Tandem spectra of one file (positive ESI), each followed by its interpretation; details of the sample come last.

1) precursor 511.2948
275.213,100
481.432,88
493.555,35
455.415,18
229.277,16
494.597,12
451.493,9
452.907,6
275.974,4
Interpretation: Ion formula probably C30H40FN2O4+. RT = 1986 s

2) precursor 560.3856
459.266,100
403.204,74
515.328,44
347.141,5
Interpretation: Neutral losses: C2H7N to 515.328. Ranked ion formulas (unconfirmed): C33H55NO4P+, score 0.27. RT = 1989 s

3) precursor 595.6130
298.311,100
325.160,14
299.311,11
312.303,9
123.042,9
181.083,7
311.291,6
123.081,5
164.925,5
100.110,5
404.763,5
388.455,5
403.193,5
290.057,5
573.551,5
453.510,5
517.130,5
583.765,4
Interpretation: Ion formula probably C38H79N2O2+. RT = 1995 s

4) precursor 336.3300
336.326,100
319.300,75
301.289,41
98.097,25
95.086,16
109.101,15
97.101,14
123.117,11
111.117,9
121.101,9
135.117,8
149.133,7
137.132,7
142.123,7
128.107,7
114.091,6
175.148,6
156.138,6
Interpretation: Small ions: 109.101 C8H13+, 98.097 C6H12N+, 95.086 C7H11+. RT = 2004 s

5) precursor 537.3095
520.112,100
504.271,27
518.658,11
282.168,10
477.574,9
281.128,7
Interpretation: Reads as siloxane background ion. A better scan would help confirm this. RT = 2005 s

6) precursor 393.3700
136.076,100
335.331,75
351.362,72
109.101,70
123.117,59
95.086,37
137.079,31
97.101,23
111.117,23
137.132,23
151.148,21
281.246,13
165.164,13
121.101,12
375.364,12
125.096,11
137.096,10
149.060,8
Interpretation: Small ions: 123.117 C9H15+, 109.101 C8H13+, 95.086 C7H11+. RT = 2009 s

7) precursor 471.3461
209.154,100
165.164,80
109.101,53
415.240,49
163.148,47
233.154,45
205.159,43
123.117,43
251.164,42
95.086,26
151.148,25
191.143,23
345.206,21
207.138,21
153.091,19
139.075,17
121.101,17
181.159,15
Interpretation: Peaks explained: 209.154 C13H21O2+, 165.164 C12H21+. Ion C30H47O4+, likely [M+H]+ of C30H46O4; structure open. RT = 2015 s

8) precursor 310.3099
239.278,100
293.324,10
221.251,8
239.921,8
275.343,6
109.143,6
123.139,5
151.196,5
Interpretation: Ion formula C20H40NO+; adduct and structure open. A better scan would help confirm this. Some main peaks are unassigned, so the spectrum may be mixed. RT = 2018 s

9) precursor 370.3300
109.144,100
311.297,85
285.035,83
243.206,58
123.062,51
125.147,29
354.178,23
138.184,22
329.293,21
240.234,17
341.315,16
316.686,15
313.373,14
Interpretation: Ion formula probably C22H44NO3+. A better scan would help confirm this. Some main peaks are unassigned, so the spectrum may be mixed. RT = 2021 s

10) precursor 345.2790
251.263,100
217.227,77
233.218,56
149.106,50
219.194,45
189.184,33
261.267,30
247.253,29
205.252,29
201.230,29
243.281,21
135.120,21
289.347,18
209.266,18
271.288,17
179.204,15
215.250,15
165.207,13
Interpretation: Ion formula probably C23H37O2+. A better scan would help confirm this. Some main peaks are unassigned, so the spectrum may be mixed. RT = 2022 s

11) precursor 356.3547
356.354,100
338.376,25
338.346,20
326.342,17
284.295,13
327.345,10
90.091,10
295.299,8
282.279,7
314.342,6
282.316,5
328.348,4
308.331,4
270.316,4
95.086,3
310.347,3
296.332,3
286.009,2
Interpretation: Neutral losses: H2O to 338.346. Small ions: 95.086 C7H11+, 90.091 C4H12NO+. RT = 2030 s

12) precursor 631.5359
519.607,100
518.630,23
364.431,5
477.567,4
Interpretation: Reads as inorganic or metal-containing ion. A better scan would help confirm this. RT = 2033 s

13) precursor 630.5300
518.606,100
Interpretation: Reads as inorganic or metal-containing ion. A better scan would help confirm this. RT = 2033 s

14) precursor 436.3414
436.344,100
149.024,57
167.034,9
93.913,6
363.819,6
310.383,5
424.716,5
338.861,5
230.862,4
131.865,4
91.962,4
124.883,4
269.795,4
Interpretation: Fragments: 167.034 C8H7O4+, 149.024 C8H5O3+. Ion formula probably C26H46NO4+. Likely class: Benzene and substituted derivatives. RT = 2034 s.
Chance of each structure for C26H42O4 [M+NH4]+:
- Dinonyl phthalate, CCCCCCCCCOC(=O)c1ccccc1C(=O)OCCCCCCCCC: 0.13
- 2-octadecoxycarbonylbenzoic acid, CCCCCCCCCCCCCCCCCCOC(=O)c1ccccc1C(=O)O: 0.07
- 2-(16-methylheptadecan-7-yloxycarbonyl)benzoic acid, CCCCCCC(CCCCCCCCC(C)C)OC(=O)c1ccccc1C(=O)O: 0.05
- Octyl decyl phthalate, CCCCCCCCCCOC(=O)c1ccccc1C(=O)OCCCCCCCC: 0.05
- Di(2,6-dimethyl-4-heptyl) phthalate, CC(C)CC(CC(C)C)OC(=O)c1ccccc1C(=O)OC(CC(C)C)CC(C)C: 0.03
- none of these: 0.67

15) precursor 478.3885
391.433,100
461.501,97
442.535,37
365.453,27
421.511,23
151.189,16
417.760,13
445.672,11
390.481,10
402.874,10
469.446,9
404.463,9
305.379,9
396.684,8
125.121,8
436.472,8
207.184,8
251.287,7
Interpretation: Ion formula C29H52NO4+; adduct and structure open. A better scan would help confirm this. RT = 2035 s

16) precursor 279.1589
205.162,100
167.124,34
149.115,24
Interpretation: Ion formula probably C16H23O4+. This ion alone may not settle the call. Some main peaks are unassigned, so the spectrum may be mixed. RT = 2037 s

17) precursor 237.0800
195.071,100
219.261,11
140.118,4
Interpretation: Neutral losses: C2H2O to 195.071. Ranked ion formulas (unconfirmed): C10H13N4OS+, score 0.27. RT = 2040 s

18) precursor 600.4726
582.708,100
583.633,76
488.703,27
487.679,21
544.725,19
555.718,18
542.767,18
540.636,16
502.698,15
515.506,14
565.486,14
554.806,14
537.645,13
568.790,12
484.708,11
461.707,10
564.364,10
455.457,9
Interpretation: Ion formula probably C34H67NO5P+. A better scan would help confirm this. Some main peaks are unassigned, so the spectrum may be mixed. RT = 2043 s

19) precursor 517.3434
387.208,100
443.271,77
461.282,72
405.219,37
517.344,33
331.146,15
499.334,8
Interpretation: Neutral losses: C4H8 to 461.282. Ranked ion formulas (unconfirmed): C31H50O4P+, score 0.51. Top candidate: [M+H]+ of C31H49O4P. RT = 2044 s

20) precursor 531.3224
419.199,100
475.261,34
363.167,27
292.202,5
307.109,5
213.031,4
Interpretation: Neutral losses: C4H8 to 475.261. Peaks explained: 475.261 C27H40O5P+, 419.199 C23H32O5P+, 307.109 C16H20O4P+. Ion formula probably C31H48O5P+. RT = 2048 s

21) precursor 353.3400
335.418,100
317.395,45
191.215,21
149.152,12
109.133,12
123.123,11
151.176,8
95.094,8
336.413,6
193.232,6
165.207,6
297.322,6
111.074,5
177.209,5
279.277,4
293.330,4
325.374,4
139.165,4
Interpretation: Ion formula C23H45O2+; adduct and structure open. A better scan would help confirm this. Some main peaks are unassigned, so the spectrum may be mixed. RT = 2050 s

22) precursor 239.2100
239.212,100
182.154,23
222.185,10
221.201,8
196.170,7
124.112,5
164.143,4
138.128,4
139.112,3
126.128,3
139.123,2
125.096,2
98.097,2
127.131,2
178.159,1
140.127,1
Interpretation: Neutral losses: NH3 to 222.185. Fragment formulas: 222.185 C14H24NO+, 221.201 C14H25N2+, 182.154 C11H20NO+. Ion C14H27N2O+, likely [M+H]+ of C14H26N2O; structure open. RT = 2051 s

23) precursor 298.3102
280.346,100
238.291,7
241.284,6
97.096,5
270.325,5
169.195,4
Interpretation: Ion formula C19H40NO+; adduct and structure open. Some main peaks are unassigned, so the spectrum may be mixed. RT = 2053 s

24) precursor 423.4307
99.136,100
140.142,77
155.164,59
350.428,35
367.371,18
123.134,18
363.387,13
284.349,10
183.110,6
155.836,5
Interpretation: Ion formula probably C27H55N2O+. A better scan would help confirm this. Some main peaks are unassigned, so the spectrum may be mixed. RT = 2058 s

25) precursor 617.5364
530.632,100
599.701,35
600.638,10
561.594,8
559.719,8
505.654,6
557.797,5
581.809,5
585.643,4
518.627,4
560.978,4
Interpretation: Reads as inorganic or metal-containing ion. RT = 2063 s

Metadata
Sample origin: Homo sapiens
Acquired on: LTQ Orbitrap Velos
Material: primary human airway epithelial cells
Time: 12 h
Method: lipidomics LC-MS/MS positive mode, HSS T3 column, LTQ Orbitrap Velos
Treatment: icMERS-CoV infection
Project: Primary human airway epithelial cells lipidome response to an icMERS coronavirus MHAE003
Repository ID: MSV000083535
